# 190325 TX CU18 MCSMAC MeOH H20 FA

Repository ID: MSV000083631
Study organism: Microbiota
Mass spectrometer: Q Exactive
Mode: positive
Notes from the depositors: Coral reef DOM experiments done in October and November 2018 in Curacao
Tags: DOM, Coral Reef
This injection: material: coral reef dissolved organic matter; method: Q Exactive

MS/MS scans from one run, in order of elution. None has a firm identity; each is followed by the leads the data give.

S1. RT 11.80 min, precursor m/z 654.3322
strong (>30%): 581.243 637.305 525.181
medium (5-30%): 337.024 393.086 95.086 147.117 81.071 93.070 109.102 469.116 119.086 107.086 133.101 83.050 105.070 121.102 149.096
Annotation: [M+NH4]+ of C33H50O8P2; best candidate, uncertain: CC(C)(C)c1ccc(OP2(=O)OCC3(CO2)COP(=O)(Oc2ccc(C(C)(C)C)cc2C(C)(C)C)OC3)c(C(C)(C)C)c1.
Assigned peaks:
  81.071: C6H9+
  83.050: C5H7O+
  93.070: C7H9+
  95.086: C7H11+
  105.070: C8H9+
  107.086: C8H11+
  109.102: C8H13+
  119.086: C9H11+
  121.102: C9H13+
  133.101: C10H13+
  147.117: C11H15+
  149.096: C10H13O+
  337.024: C11H15O8P2+
  393.086: C15H23O8P2+
  525.181: C25H35O8P2+ (C8H19N lost)
  581.243: C29H43O8P2+ (C4H11N lost)
  637.305: C33H51O8P2+ (NH3 lost)
Chance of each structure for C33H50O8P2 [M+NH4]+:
  CC(C)(C)c1ccc(OP2(=O)OCC3(CO2)COP(=O)(Oc2ccc(C(C)(C)C)cc2C(C)(C)C)OC3)c(C(C)(C)C)c1: 0.61
  other: 0.39

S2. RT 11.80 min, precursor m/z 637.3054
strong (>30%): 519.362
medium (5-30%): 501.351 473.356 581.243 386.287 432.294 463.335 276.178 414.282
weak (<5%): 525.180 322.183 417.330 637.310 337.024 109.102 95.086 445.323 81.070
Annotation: Tentative composition C33H51O8P2+. This ion alone may not settle the call. Some main peaks are unassigned, so the spectrum may be mixed.

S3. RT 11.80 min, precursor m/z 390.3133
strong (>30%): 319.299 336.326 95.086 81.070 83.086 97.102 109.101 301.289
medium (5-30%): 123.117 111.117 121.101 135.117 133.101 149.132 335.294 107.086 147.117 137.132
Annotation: Small ions: 149.132 C11H17+, 147.117 C11H15+, 137.132 C10H17+, 135.117 C10H15+, 133.101 C10H13+, 123.117 C9H15+, 121.101 C9H13+, 111.117 C8H15+, 109.101 C8H13+, 107.086 C8H11+, 97.102 C7H13+, 95.086 C7H11+, 83.086 C6H11+, 81.070 C6H9+. Formula: undetermined. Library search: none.

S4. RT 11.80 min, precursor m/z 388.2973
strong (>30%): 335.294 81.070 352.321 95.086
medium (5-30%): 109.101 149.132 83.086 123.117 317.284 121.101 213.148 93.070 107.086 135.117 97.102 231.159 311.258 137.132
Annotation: Precursor loses HCl to 352.321. Small ions: 149.132 C11H17+, 137.132 C10H17+, 135.117 C10H15+, 123.117 C9H15+, 121.101 C9H13+, 109.101 C8H13+, 107.086 C8H11+, 97.102 C7H13+, 95.086 C7H11+, 93.070 C7H9+, 83.086 C6H11+, 81.070 C6H9+. Formula: undetermined. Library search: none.

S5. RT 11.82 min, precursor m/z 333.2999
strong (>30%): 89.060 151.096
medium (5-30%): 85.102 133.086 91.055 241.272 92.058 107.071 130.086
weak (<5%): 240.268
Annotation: Tentatively 2-[2-(2-tridecoxyethoxy)ethoxy]ethanol, CCCCCCCCCCCCCOCCOCCOCCO or a related isomer (C19H40O4, [M+H]+).
Assigned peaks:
  85.102: C6H13+
  91.055: C7H7+
  107.071: C4H11O3+
  151.096: C6H15O4+ (C13H26 lost)
Chance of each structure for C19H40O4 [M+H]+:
  2-[2-(2-tridecoxyethoxy)ethoxy]ethanol, CCCCCCCCCCCCCOCCOCCOCCO: 0.62
  2-[2-[2-(11-methyldodecoxy)ethoxy]ethoxy]ethanol, CC(C)CCCCCCCCCCOCCOCCOCCO: 0.04
  other: 0.34

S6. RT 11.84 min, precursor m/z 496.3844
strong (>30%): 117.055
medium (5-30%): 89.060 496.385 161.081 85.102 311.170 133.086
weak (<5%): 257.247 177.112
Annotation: Likely CCCCCCCCCCCCOCCOCCOCCOCCOCCOCC(=O)OC or a close isomer (C25H50O8, [M+NH4]+).
Assigned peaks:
  85.102: C6H13+
  89.060: C4H9O2+
  117.055: C5H9O3+
  133.086: C6H13O3+
  161.081: C7H13O4+
  257.247: C16H33O2+
  496.385: precursor
Chance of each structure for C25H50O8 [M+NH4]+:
  CCCCCCCCCCCCOCCOCCOCCOCCOCCOCC(=O)OC: 0.74
  other: 0.26

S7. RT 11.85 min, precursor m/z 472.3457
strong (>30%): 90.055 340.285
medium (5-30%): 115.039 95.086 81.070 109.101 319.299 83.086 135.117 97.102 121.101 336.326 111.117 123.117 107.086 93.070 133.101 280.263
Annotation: Tentative composition C26H50NO4S+.
Assigned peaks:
  81.070: C6H9+
  83.086: C6H11+
  90.055: C3H8NO2+
  93.070: C7H9+
  95.086: C7H11+
  97.102: C7H13+
  107.086: C8H11+
  109.101: C8H13+
  111.117: C8H15+
  115.039: C5H7O3+
  121.101: C9H13+
  123.117: C9H15+
  133.101: C10H13+
  135.117: C10H15+
  336.326: C22H42NO+ (C4H8O3S lost)
  340.285: C20H38NO3+ (C6H12OS lost)

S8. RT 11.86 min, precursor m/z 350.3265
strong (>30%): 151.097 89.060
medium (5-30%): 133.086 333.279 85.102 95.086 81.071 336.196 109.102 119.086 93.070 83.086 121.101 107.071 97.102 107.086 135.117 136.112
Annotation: Tentatively 2-[2-(2-tridecoxyethoxy)ethoxy]ethanol, CCCCCCCCCCCCCOCCOCCOCCO or a related isomer (C19H40O4, [M+NH4]+).
Assigned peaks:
  81.071: C6H9+
  83.086: C6H11+
  85.102: C6H13+
  93.070: C7H9+
  95.086: C7H11+
  97.102: C7H13+
  107.071: C4H11O3+
  107.086: C8H11+
  109.102: C8H13+
  119.086: C9H11+
  121.101: C9H13+
  135.117: C10H15+
  151.097: C6H15O4+ (C13H29N lost)
Chance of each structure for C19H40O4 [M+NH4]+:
  2-[2-(2-tridecoxyethoxy)ethoxy]ethanol, CCCCCCCCCCCCCOCCOCCOCCO: 0.54
  other: 0.46
